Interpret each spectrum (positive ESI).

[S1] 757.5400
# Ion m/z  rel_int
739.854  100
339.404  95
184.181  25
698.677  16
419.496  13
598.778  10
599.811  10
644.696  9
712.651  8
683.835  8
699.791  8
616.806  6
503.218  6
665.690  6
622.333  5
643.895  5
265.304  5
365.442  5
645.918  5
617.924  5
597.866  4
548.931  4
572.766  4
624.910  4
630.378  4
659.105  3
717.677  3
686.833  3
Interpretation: Best ion formula, uncertain: C42H78O9P+. This scan alone may not settle the call. Some main peaks are unassigned, so the spectrum may be mixed. Eluted at 49.7 min.

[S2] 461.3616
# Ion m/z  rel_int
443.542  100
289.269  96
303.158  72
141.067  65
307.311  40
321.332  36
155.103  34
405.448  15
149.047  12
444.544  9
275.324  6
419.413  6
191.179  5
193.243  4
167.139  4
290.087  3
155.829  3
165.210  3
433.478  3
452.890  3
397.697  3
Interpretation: Best ion formula, uncertain: C29H49O4+. This scan alone may not settle the call. Some main peaks are unassigned, so the spectrum may be mixed. Eluted at 49.7 min.

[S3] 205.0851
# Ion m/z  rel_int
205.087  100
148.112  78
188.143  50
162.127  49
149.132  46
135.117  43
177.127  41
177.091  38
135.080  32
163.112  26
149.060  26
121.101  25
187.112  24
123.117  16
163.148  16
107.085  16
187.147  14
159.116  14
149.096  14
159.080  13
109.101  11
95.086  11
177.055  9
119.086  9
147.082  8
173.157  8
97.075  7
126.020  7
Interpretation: Best ion formula, uncertain: C12H13O3+. The call may need more than this one scan. Eluted at 49.7 min.

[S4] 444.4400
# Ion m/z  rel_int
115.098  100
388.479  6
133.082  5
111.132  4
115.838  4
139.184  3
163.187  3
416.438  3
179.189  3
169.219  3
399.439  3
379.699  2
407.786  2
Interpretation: Best ion formula, uncertain: C27H58NO3+. This scan alone may not settle the call. Eluted at 49.8 min.

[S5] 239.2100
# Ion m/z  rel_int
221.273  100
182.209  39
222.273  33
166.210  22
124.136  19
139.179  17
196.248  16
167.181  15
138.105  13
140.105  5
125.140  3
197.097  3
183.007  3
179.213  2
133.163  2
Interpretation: The ion is C14H27N2O+. This scan alone may not settle the call. Some main peaks are unassigned, so the spectrum may be mixed. Eluted at 49.8 min.

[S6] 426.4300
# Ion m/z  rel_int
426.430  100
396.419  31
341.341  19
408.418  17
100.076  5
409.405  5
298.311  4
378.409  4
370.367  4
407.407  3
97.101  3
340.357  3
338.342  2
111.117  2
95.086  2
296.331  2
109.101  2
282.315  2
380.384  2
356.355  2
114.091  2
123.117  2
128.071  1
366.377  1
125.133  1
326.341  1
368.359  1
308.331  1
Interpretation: A weak lead: SPB 27:1;O2, C27H55NO2, [M+H]+. Confidence 0.55. Eluted at 49.8 min.
Assigned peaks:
- 95.086 C7H11+
- 97.101 C7H13+
- 100.076 C5H10NO+
- 109.101 C8H13+
- 111.117 C8H15+
- 114.091 C6H12NO+
- 123.117 C9H15+
- 125.133 C9H17+
- 282.315 C19H40N+
- 296.331 C20H42N+
- 298.311 C19H40NO+
- 326.341 C21H44NO+
- 338.342 C22H44NO+ (loss of C5H12O)
- 340.357 C22H46NO+ (loss of C5H10O)
- 341.341 C22H45O2+ (loss of C5H11N)
- 356.355 C22H46NO2+ (loss of C5H10)
- 370.367 C23H48NO2+ (loss of C4H8)
- 378.409 C26H52N+ (loss of CH4O2)
- 396.419 C26H54NO+ (loss of CH2O)
- 408.418 C27H54NO+ (loss of H2O)
- 409.405 C27H53O2+ (loss of NH3)
- 426.430 C27H56NO2+ (precursor)

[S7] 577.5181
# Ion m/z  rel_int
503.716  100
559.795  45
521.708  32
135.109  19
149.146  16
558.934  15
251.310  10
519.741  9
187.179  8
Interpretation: The ion is C37H69O4+. This scan alone may not settle the call. Eluted at 49.8 min.

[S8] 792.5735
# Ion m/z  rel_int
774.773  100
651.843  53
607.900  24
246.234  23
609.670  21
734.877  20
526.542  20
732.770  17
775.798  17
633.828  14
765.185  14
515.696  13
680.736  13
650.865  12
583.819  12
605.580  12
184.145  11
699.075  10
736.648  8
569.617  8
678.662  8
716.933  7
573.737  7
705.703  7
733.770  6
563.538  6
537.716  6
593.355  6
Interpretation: Best ion formula, uncertain: C42H83NO10P+. Some main peaks are unassigned, so the spectrum may be mixed. Eluted at 49.9 min.

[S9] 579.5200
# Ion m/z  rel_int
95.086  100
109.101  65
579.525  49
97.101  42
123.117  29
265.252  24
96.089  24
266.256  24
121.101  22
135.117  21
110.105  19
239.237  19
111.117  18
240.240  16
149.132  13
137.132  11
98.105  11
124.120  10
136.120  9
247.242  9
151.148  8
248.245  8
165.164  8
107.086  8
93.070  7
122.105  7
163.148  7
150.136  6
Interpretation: Small ions: 165.164 C12H21+, 163.148 C12H19+, 151.148 C11H19+, 149.132 C11H17+, 137.132 C10H17+, 135.117 C10H15+, 123.117 C9H15+, 121.101 C9H13+, 111.117 C8H15+, 109.101 C8H13+, 107.086 C8H11+, 97.101 C7H13+, 95.086 C7H11+, 93.070 C7H9+. Eluted at 49.9 min.

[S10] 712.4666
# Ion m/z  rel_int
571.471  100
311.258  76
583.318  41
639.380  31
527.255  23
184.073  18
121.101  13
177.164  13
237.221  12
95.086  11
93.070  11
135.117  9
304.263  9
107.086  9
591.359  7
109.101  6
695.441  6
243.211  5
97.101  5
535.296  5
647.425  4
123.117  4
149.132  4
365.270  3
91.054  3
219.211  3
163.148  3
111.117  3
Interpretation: Ranked ion formulas (unconfirmed): C44H62N3O5+, score 0.11; C42H67NO6P+, score 0.09. Small ions: 135.117 C10H15+, 121.101 C9H13+, 109.101 C8H13+, 107.086 C8H11+, 95.086 C7H11+, 93.070 C7H9+. Eluted at 50.0 min.

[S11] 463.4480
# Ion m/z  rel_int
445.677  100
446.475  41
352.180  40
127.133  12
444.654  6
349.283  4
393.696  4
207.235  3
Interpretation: Best ion formula, uncertain: C27H55N6+. This scan alone may not settle the call. Eluted at 50.0 min.

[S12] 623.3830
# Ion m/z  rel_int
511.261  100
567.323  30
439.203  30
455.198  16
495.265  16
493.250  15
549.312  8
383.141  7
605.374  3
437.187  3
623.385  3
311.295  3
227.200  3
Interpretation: Ranked ion formulas (unconfirmed): C45H51O2+, score 0.26; C40H51N2O4+, score 0.19. Neutral losses: C4H8 to 567.323. Eluted at 50.1 min.

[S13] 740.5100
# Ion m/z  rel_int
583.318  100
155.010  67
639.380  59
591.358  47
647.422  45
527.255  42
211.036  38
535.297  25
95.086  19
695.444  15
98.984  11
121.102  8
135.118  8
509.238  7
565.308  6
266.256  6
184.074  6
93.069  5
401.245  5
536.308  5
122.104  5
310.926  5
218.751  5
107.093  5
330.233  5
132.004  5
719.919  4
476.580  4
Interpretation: Small ions: 135.118 C10H15+, 121.102 C9H13+, 95.086 C7H11+, 93.069 C7H9+. Eluted at 50.1 min.

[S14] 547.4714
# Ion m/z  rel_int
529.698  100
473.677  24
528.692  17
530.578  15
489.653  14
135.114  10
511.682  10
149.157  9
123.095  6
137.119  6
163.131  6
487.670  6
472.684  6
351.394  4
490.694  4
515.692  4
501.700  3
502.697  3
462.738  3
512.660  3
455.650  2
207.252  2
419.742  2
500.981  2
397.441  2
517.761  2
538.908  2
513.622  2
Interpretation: The ion is C35H63O4+. This scan alone may not settle the call. Eluted at 50.3 min.

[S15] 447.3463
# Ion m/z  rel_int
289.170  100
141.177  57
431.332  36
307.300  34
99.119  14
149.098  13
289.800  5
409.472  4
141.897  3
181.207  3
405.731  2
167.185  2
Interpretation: Best ion formula, uncertain: C28H47O4+. Some main peaks are unassigned, so the spectrum may be mixed. Eluted at 50.3 min.

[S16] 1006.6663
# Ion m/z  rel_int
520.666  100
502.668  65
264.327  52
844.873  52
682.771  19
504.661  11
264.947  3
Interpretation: The ion is C52H96NO17+. This scan alone may not settle the call. Some main peaks are unassigned, so the spectrum may be mixed. Eluted at 50.3 min.

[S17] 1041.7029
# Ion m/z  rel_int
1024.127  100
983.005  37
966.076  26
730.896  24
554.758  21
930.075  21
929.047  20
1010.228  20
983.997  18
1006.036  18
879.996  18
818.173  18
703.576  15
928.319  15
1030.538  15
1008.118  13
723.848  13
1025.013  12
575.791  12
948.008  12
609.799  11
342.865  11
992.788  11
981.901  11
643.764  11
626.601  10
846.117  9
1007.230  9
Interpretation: Best ion formula, uncertain: C52H101N2O18+. Another ion of the same compound would help confirm this. Some main peaks are unassigned, so the spectrum may be mixed. Eluted at 50.3 min.

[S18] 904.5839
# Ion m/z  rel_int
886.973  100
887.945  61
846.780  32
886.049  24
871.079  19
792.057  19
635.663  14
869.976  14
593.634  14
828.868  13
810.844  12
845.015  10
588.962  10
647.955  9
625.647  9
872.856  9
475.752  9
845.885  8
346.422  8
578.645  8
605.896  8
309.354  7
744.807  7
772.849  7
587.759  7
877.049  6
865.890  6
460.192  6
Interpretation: Best ion formula, uncertain: C47H87NO13P+. Another ion of the same compound would help confirm this. Some main peaks are unassigned, so the spectrum may be mixed. Eluted at 50.4 min.

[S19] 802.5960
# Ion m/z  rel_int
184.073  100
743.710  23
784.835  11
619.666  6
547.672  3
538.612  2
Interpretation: Likely formula C44H84NO9P ([M+H]+, ion C44H85NO9P+). Likely class: Glycerophospholipids. Confidence 0.77. Eluted at 50.4 min.
Assigned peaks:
- 184.073 C5H15NO4P+

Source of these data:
Species: Homo sapiens
Acquired on: LTQ Orbitrap Velos
Method: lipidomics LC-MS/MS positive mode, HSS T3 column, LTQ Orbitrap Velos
Time: 12 h
Material: primary human airway epithelial cells
Treatment: mock infection
Title: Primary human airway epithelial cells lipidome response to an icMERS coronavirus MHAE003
